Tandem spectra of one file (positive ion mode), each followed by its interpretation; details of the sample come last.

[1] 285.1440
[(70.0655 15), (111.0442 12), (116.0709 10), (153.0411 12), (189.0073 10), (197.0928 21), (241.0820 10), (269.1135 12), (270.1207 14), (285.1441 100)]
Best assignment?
Likely Palythene, CC=CNC1=C(OC)C(=NCC(=O)O)CC(O)(CO)C1 (C13H20N2O5, [M+H]+). A better scan would help confirm this. Estimated probability 0.77. tR 0.5 min.
Fragment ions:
  70.0655 = C4H8N+
  111.0442 = C6H7O2+
  116.0709 = C5H10NO2+
  197.0928 = C9H13N2O3+ (loss of C4H8O2)
  241.0820 = C10H13N2O5+ (loss of C3H8)
  269.1135 = C12H17N2O5+ (loss of CH4)
  270.1207 = C12H18N2O5+•
  285.1441 = C13H21N2O5+ (precursor)
Candidates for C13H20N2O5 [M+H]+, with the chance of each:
  Palythene, CC=CNC1=C(OC)C(=NCC(=O)O)CC(O)(CO)C1: 0.77
  something else: 0.23

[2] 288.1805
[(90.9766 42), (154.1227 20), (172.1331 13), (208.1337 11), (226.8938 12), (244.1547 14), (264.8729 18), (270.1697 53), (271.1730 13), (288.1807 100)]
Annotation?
The ion is C14H26NO5+. A better scan would help confirm this. tR 1.4 min.

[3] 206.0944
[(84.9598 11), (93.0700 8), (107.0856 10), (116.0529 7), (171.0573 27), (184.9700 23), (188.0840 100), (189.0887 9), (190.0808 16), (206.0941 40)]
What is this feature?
Mass differences fit H2O to 188.0840, H2O + NH3 to 171.0573. Fragments with one fitting formula: 107.0856 C8H11+, 93.0700 C7H9+. Tentative formulas, best first: C9H17ClNO2+, score 0.10. tR 1.5 min.

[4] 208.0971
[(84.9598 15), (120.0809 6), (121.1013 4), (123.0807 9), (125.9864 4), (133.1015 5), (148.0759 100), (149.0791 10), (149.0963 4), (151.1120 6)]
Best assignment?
Likely formula C11H13NO3 ([M+H]+, ion C11H14NO3+). A better scan would help confirm this. Estimated probability 0.89. tR 2.7 min.
Fragment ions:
  120.0809 = C8H10N+ (loss of C3H4O3)
  121.1013 = C9H13+ (loss of C2HNO3)
  123.0807 = C8H11O+ (loss of C3H3NO2)
  133.1015 = C10H13+ (loss of CHNO3)
  148.0759 = C9H10NO+ (loss of C2H4O2)
  149.0963 = C10H13O+ (loss of CHNO2)

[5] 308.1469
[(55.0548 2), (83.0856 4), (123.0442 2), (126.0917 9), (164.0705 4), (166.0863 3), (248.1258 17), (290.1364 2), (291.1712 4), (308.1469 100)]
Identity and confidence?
Best ion formula, uncertain: C14H23NNaO5+. Estimated probability 0.68. tR 2.9 min.
Fragment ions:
  55.0548 = C4H7+
  83.0856 = C6H11+
  123.0442 = C7H7O2+
  126.0917 = C7H12NO+
  164.0705 = C9H10NO2+
  166.0863 = C9H12NO2+
  248.1258 = C12H19NNaO3+ (loss of C2H4O2)
  290.1364 = C14H21NNaO4+ (loss of H2O)
  308.1469 = C14H23NNaO5+ (precursor)

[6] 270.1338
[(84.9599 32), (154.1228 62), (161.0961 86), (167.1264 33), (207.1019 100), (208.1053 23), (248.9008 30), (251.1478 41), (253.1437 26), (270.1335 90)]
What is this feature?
The ion is C13H20NO5+. A better scan would help confirm this. Estimated probability 0.96. tR 3.0 min.
Fragment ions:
  154.1228 = C9H16NO+
  161.0961 = C11H13O+
  207.1019 = C12H15O3+ (loss of CH5NO2)
  270.1335 = C13H20NO5+ (precursor)

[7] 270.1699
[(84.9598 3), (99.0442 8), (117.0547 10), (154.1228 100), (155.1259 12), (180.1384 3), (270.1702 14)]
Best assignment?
Likely formula C14H23NO4 ([M+H]+, ion C14H24NO4+). Estimated probability 0.75. tR 3.1 min.
Fragment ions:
  99.0442 = C5H7O2+
  117.0547 = C5H9O3+
  154.1228 = C9H16NO+
  270.1702 = C14H24NO4+ (precursor)

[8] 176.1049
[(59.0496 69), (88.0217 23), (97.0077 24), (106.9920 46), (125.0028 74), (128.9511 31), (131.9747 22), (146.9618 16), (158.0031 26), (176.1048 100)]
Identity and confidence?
Best ion formula, uncertain: C9H15NNaO+. Another ion of the same compound would help confirm this. Much of the strong signal is not assigned to this ion. tR 3.2 min.

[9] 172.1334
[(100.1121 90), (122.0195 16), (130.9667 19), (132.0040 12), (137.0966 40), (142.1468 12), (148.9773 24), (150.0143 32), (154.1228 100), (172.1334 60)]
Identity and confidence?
Likely gabapentin, NCC1(CC(=O)O)CCCCC1 (C9H17NO2, [M+H]+). Estimated probability 0.89. tR 3.3 min.
Fragment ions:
  100.1121 = C6H14N+ (loss of C3H4O2)
  137.0966 = C9H13O+ (loss of H2O + NH3)
  154.1228 = C9H16NO+ (loss of H2O)
  172.1334 = C9H18NO2+ (precursor)
Candidates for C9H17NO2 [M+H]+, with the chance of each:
  gabapentin, NCC1(CC(=O)O)CCCCC1: 0.89
  something else: 0.11

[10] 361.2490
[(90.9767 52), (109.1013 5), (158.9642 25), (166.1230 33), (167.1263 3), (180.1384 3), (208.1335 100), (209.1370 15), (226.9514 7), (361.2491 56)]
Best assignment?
Best ion formula, uncertain: C21H33N2O3+. Estimated probability 0.81. tR 4.5 min.
Fragment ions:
  109.1013 = C8H13+
  166.1230 = C10H16NO+
  208.1335 = C12H18NO2+
  361.2491 = C21H33N2O3+ (precursor)
Candidates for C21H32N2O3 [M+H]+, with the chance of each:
  O=C(CN1CC2(CCCCC2)CC1=O)CN1CC2(CCCCC2)CC1=O (in silico): 0.13
  something else: 0.87

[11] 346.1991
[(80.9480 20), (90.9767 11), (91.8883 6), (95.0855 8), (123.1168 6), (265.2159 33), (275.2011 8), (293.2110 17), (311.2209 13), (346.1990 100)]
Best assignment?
Best ion formula, uncertain: C18H29NNaO4+. Another ion of the same compound would help confirm this. Estimated probability 0.90. tR 4.6 min.
Fragment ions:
  95.0855 = C7H11+
  123.1168 = C9H15+
  265.2159 = C17H29O2+ (loss of CNNaO2)
  275.2011 = C18H27O2+ (loss of H2NNaO2)
  293.2110 = C18H29O3+ (loss of NNaO)
  346.1990 = C18H29NNaO4+ (precursor)

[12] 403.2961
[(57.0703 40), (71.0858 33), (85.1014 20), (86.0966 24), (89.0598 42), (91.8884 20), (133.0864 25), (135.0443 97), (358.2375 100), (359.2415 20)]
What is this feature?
Mass differences fit C2H7N to 358.2375. Fragments with one fitting formula: 133.0864 C6H13O3+, 89.0598 C4H9O2+, 86.0966 C5H12N+, 85.1014 C6H13+, 71.0858 C5H11+, 57.0703 C4H9+. Possible markers: 133.0864 (polyethylene glycol unit), 89.0598 (polyethylene glycol unit), 86.0966 (leucine or isoleucine immonium). tR 5.8 min.

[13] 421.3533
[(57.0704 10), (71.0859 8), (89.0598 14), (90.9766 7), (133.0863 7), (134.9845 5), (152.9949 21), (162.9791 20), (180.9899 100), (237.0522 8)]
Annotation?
Likely formula C23H48O6 ([M+H]+, ion C23H49O6+). Much of the strong signal is not assigned to this ion. tR 6.1 min.

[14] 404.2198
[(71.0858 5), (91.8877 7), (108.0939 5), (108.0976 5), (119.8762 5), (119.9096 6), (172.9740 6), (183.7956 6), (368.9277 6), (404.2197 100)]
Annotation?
The ion is C24H31NNaO3+. Another ion of the same compound would help confirm this. tR 6.1 min.

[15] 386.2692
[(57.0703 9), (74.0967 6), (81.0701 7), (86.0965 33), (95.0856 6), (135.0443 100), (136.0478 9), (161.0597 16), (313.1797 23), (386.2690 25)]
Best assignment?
[M+H]+ of C24H35NO3; a weak lead is CC(C)CNC(=O)C=CCCCCCCCCC=Cc1ccc2c(c1)OCO2 or something close to it. Likely class: Benzodioxoles. Estimated probability 0.54. tR 6.3 min.
Fragment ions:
  57.0703 = C4H9+
  74.0967 = C4H12N+
  81.0701 = C6H9+
  86.0965 = C5H12N+
  95.0856 = C7H11+
  135.0443 = C8H7O2+
  161.0597 = C10H9O2+
  313.1797 = C20H25O3+ (loss of C4H11N)
  386.2690 = C24H36NO3+ (precursor)
Candidates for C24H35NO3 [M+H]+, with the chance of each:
  CC(C)CNC(=O)C=CCCCCCCCCC=Cc1ccc2c(c1)OCO2: 0.54
  something else: 0.46

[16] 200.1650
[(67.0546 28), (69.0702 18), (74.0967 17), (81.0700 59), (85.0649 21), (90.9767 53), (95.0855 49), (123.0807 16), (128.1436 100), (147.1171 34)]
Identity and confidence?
Best ion formula, uncertain: C11H22NO2+. Estimated probability 0.87. tR 6.7 min.
Fragment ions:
  67.0546 = C5H7+
  69.0702 = C5H9+
  81.0700 = C6H9+
  85.0649 = C5H9O+
  95.0855 = C7H11+
  123.0807 = C8H11O+ (loss of C3H11NO)
  147.1171 = C11H15+ (loss of 2 H2O + NH3)

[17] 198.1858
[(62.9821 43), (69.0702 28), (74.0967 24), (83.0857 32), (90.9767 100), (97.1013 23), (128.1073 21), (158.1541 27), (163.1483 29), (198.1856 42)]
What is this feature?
Best ion formula, uncertain: C12H24NO+. This spectrum alone may not be enough to confirm it. Estimated probability 0.72. tR 7.0 min.
Fragment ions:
  69.0702 = C5H9+
  74.0967 = C4H12N+
  83.0857 = C6H11+
  97.1013 = C7H13+
  128.1073 = C7H14NO+ (loss of C5H10)
  158.1541 = C9H20NO+ (loss of C3H4)
  163.1483 = C12H19+ (loss of H2O + NH3)
  198.1856 = C12H24NO+ (precursor)

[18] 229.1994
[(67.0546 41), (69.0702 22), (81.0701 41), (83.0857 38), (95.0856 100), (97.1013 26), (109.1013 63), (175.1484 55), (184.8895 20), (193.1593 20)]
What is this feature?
The ion is C13H26NO2+. The selected precursor is its M+1 isotope peak. Estimated probability 0.98. tR 7.0 min.

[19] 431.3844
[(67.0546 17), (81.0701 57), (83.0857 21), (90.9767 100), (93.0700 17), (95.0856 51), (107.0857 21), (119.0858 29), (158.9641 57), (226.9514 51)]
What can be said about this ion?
Fragments with one fitting formula: 119.0858 C9H11+, 107.0857 C8H11+, 95.0856 C7H11+, 93.0700 C7H9+, 83.0857 C6H11+, 81.0701 C6H9+, 67.0546 C5H7+. tR 7.0 min.

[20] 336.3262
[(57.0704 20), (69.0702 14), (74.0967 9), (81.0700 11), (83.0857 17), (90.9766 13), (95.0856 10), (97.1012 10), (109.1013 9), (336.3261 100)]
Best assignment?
Likely formula C22H41NO ([M+H]+, ion C22H42NO+). Estimated probability 0.71. tR 7.2 min.
Fragment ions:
  57.0704 = C4H9+
  69.0702 = C5H9+
  74.0967 = C4H12N+
  81.0700 = C6H9+
  83.0857 = C6H11+
  95.0856 = C7H11+
  97.1012 = C7H13+
  109.1013 = C8H13+
  336.3261 = C22H42NO+ (precursor)

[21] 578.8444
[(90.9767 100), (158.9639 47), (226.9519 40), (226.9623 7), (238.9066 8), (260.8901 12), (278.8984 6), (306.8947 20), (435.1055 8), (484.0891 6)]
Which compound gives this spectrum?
Likely inorganic or metal-containing ion. Estimated probability 0.80. tR 8.3 min.

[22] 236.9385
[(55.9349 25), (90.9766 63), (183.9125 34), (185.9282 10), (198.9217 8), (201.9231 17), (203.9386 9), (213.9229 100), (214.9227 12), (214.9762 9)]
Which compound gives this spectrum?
Likely inorganic or metal-containing ion. Estimated probability 0.80. tR 9.1 min.
